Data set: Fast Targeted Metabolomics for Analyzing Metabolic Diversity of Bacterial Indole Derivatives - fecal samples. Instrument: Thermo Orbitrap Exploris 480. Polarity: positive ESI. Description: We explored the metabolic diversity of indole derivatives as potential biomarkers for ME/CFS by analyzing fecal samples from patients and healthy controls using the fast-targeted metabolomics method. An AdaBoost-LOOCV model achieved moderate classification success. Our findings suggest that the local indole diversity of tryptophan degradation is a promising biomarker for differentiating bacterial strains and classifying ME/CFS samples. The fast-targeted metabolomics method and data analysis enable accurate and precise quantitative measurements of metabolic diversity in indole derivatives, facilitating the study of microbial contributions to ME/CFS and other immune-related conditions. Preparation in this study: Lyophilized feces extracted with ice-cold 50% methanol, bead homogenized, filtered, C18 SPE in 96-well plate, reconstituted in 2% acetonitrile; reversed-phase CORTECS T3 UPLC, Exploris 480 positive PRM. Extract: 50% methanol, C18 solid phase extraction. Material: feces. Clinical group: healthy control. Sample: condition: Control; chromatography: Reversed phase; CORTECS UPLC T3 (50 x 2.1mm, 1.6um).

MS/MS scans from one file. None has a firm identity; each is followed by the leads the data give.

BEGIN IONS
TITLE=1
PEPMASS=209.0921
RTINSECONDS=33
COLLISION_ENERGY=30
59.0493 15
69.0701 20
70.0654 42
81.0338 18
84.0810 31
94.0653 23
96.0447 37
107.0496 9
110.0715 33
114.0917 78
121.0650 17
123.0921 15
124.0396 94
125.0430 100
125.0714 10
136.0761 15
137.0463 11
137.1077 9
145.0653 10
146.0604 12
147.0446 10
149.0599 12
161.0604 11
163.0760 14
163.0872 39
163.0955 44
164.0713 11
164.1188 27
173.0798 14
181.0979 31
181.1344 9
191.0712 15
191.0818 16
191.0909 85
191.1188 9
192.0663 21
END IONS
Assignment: Ion formula probably C10H13N2O3+.
Peak formulas, by exact mass: 59.0493 C3H7O+; 69.0701 C5H9+; 70.0654 C4H8N+; 81.0338 C5H5O+; 84.0810 C5H10N+; 94.0653 C6H8N+; 96.0447 C5H6NO+; 107.0496 C7H7O+; 121.0650 C8H9O+; 123.0921 C7H11N2+; 124.0396 C6H6NO2+; 125.0714 C6H9N2O+; 136.0761 C8H10NO+; 137.1077 C8H13N2+; 146.0604 C9H8NO+; 147.0446 C9H7O2+; 149.0599 C9H9O2+; 163.0872 C9H11N2O+; 164.0713 C9H10NO2+; 181.0979 C9H13N2O2+; 191.0818 C10H11N2O2+; 192.0663 C10H10NO3+

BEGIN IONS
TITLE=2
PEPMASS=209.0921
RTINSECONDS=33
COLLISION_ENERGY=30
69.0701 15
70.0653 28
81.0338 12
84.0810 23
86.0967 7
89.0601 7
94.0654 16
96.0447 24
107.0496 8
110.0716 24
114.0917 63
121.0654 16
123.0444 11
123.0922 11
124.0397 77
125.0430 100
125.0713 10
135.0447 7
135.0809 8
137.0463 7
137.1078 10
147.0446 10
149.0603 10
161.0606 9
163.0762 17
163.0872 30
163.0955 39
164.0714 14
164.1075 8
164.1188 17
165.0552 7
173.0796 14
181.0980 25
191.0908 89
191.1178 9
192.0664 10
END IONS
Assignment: Ion formula probably C10H13N2O3+. This scan alone may not settle the call.

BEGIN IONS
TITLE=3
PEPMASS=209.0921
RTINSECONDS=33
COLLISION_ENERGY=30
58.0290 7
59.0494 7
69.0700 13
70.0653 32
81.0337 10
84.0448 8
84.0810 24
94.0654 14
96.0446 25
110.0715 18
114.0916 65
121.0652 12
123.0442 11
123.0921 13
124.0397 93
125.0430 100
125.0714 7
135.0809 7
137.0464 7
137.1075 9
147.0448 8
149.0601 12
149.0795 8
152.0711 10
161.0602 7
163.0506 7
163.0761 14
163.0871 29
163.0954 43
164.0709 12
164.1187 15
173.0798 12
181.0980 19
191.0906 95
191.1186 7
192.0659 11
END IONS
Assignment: Ion formula probably C10H13N2O3+.

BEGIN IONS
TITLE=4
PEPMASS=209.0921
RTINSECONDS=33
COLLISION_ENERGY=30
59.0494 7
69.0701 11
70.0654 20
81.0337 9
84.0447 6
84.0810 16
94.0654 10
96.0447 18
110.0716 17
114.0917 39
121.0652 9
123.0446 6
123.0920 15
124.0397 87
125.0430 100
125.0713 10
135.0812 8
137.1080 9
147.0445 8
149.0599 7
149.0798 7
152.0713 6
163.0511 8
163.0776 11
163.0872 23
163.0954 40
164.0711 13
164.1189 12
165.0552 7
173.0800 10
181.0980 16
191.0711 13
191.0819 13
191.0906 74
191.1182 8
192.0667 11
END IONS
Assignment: Likely formula C10H12N2O3 ([M+H]+, ion C10H13N2O3+).

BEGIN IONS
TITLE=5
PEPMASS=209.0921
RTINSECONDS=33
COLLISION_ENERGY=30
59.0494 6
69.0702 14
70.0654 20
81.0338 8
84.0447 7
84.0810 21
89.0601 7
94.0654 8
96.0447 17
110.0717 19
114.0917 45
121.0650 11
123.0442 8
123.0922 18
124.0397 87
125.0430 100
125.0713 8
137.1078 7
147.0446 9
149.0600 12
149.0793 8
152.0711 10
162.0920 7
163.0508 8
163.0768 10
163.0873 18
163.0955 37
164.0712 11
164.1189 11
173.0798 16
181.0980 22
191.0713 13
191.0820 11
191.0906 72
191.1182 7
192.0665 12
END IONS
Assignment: Ion formula probably C10H13N2O3+. This scan alone may not settle the call.

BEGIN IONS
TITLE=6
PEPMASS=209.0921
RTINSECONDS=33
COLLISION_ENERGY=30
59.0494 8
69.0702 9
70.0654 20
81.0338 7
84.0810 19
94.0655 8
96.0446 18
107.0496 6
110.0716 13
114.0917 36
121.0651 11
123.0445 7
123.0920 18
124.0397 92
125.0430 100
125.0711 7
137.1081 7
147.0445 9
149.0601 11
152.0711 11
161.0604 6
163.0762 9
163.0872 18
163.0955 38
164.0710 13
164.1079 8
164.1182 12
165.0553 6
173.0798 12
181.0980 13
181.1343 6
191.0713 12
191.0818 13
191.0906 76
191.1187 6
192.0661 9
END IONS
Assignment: Likely formula C10H12N2O3 ([M+H]+, ion C10H13N2O3+).

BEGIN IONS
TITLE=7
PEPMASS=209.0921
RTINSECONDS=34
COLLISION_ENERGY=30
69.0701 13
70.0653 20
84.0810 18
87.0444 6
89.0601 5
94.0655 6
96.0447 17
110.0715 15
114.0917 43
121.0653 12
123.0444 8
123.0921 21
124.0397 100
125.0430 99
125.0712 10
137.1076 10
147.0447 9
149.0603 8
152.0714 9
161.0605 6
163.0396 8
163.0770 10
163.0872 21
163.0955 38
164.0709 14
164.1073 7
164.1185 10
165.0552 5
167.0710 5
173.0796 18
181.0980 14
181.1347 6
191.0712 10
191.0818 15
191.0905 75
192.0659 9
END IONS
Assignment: Ion formula probably C10H13N2O3+. This scan alone may not settle the call.

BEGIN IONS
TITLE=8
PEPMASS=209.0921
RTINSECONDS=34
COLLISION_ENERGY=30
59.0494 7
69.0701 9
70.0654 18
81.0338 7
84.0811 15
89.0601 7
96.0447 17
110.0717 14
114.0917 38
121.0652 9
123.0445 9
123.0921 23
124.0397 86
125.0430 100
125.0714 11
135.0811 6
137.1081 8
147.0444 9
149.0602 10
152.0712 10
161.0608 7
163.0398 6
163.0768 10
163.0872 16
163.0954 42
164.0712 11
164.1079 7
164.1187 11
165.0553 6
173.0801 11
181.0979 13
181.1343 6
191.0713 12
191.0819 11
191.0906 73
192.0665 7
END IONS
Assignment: Likely formula C10H12N2O3 ([M+H]+, ion C10H13N2O3+).

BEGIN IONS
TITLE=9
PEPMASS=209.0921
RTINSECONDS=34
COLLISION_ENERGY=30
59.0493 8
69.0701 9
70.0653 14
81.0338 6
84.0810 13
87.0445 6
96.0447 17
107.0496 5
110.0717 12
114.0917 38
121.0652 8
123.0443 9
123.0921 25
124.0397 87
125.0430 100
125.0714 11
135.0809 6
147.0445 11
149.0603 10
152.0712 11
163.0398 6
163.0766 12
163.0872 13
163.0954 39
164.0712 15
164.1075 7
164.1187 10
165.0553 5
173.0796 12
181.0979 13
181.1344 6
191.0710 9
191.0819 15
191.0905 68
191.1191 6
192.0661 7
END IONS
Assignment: Likely formula C10H12N2O3 ([M+H]+, ion C10H13N2O3+).

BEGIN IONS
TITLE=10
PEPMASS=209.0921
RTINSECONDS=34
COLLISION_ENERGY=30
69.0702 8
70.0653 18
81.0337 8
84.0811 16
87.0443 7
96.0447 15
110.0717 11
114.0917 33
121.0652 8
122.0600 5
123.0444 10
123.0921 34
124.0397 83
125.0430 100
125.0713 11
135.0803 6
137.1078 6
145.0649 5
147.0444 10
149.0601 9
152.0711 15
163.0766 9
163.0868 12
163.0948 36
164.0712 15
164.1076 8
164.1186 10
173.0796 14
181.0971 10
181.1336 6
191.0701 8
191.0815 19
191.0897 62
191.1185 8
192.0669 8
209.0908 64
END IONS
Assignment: Ion formula probably C10H13N2O3+. This scan alone may not settle the call.

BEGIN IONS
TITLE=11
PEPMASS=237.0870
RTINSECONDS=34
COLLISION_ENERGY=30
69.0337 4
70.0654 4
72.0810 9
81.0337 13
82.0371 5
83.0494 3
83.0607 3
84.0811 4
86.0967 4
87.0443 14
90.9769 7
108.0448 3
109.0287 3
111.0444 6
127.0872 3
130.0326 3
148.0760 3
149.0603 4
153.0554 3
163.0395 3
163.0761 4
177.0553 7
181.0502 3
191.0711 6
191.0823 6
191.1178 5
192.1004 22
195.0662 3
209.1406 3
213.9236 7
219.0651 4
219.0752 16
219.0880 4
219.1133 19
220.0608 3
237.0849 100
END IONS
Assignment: Ion formula probably C11H13N2O4+. This spectrum alone may not be enough to confirm it.

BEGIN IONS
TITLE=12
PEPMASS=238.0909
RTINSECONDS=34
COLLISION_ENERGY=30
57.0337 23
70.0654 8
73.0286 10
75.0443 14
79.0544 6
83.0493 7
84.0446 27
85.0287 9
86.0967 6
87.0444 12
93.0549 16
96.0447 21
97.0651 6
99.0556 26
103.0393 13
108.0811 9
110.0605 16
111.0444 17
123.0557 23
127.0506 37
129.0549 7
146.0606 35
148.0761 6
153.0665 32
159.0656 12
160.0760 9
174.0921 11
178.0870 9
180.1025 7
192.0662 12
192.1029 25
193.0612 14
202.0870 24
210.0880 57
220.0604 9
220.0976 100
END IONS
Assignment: Fragments with one fitting formula: 148.0761 C9H10NO+, 146.0606 C9H8NO+, 129.0549 C6H9O3+, 127.0506 C5H7N2O2+, 111.0444 C6H7O2+, 110.0605 C6H8NO+, 108.0811 C7H10N+, 103.0393 C4H7O3+, 99.0556 C4H7N2O+, 97.0651 C6H9O+, 96.0447 C5H6NO+, 93.0549 C3H9O3+, 87.0444 C4H7O2+, 86.0967 C5H12N+, 85.0287 C4H5O2+, 84.0446 C4H6NO+, 83.0493 C5H7O+, 79.0544 C6H7+, 75.0443 C3H7O2+, 73.0286 C3H5O2+, 70.0654 C4H8N+, 57.0337 C3H5O+.

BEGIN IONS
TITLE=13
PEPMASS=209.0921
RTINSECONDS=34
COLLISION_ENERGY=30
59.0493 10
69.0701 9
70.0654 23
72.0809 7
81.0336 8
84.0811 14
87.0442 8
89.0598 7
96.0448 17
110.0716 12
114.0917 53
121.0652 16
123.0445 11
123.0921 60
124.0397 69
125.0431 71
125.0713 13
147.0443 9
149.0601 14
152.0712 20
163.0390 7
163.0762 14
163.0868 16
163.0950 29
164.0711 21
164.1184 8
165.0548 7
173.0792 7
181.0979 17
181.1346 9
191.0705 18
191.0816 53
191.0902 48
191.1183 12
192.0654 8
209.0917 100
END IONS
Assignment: Ion formula probably C10H13N2O3+. This scan alone may not settle the call.
Peak formulas, by exact mass: 59.0493 C3H7O+; 69.0701 C5H9+; 70.0654 C4H8N+; 72.0809 C4H10N+; 81.0336 C5H5O+; 84.0811 C5H10N+; 87.0442 C4H7O2+; 89.0598 C4H9O2+; 96.0448 C5H6NO+; 121.0652 C8H9O+; 123.0445 C7H7O2+; 123.0921 C7H11N2+; 124.0397 C6H6NO2+; 125.0713 C6H9N2O+; 147.0443 C9H7O2+; 149.0601 C9H9O2+; 152.0712 C8H10NO2+; 163.0390 C9H7O3+; 163.0868 C9H11N2O+; 164.0711 C9H10NO2+; 165.0548 C9H9O3+; 181.0979 C9H13N2O2+; 191.0816 C10H11N2O2+; 209.0917 C10H13N2O3+ precursor

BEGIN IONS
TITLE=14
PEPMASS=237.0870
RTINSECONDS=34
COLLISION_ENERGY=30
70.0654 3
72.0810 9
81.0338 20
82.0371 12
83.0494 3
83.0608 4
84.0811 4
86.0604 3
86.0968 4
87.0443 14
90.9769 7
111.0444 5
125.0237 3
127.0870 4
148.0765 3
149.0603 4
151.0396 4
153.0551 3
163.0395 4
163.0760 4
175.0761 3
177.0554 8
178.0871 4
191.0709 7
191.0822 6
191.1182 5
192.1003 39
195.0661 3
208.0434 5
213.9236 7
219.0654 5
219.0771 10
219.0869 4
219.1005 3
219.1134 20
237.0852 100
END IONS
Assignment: Mass differences fit H2O to 219.0771, CH2O2 to 191.0822. Fragments with one fitting formula: 153.0551 C8H9O3+, 127.0870 C6H11N2O+, 125.0237 C6H5O3+, 111.0444 C6H7O2+, 87.0443 C4H7O2+, 86.0604 C4H8NO+, 84.0811 C5H10N+, 83.0608 C4H7N2+, 83.0494 C5H7O+, 81.0338 C5H5O+, 72.0810 C4H10N+, 70.0654 C4H8N+.

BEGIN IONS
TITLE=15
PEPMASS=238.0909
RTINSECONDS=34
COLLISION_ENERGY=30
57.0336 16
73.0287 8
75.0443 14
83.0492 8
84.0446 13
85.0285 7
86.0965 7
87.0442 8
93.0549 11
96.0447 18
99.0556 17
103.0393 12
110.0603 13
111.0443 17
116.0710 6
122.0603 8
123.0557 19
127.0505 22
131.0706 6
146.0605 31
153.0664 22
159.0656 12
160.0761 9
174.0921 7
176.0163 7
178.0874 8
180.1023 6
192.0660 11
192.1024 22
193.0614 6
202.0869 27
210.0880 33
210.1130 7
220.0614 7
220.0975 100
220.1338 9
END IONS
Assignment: Fragments with one fitting formula: 146.0605 C9H8NO+, 131.0706 C6H11O3+, 127.0505 C5H7N2O2+, 122.0603 C7H8NO+, 116.0710 C5H10NO2+, 111.0443 C6H7O2+, 110.0603 C6H8NO+, 103.0393 C4H7O3+, 99.0556 C4H7N2O+, 96.0447 C5H6NO+, 93.0549 C3H9O3+, 87.0442 C4H7O2+, 86.0965 C5H12N+, 85.0285 C4H5O2+, 84.0446 C4H6NO+, 83.0492 C5H7O+, 75.0443 C3H7O2+, 73.0287 C3H5O2+, 57.0336 C3H5O+.

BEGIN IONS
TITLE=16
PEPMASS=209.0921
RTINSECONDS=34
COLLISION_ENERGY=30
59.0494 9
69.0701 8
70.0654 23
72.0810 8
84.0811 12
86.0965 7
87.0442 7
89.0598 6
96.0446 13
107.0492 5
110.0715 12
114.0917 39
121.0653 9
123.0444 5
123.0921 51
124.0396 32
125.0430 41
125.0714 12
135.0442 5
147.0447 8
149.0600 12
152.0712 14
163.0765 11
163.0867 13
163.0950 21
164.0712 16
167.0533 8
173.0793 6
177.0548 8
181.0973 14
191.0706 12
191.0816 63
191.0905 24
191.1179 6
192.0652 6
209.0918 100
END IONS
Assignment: Likely formula C10H12N2O3 ([M+H]+, ion C10H13N2O3+).
Peak formulas, by exact mass: 59.0494 C3H7O+; 69.0701 C5H9+; 70.0654 C4H8N+; 72.0810 C4H10N+; 84.0811 C5H10N+; 87.0442 C4H7O2+; 89.0598 C4H9O2+; 96.0446 C5H6NO+; 107.0492 C7H7O+; 121.0653 C8H9O+; 123.0444 C7H7O2+; 123.0921 C7H11N2+; 124.0396 C6H6NO2+; 125.0714 C6H9N2O+; 135.0442 C8H7O2+; 147.0447 C9H7O2+; 149.0600 C9H9O2+; 152.0712 C8H10NO2+; 163.0867 C9H11N2O+; 164.0712 C9H10NO2+; 181.0973 C9H13N2O2+; 209.0918 C10H13N2O3+ precursor
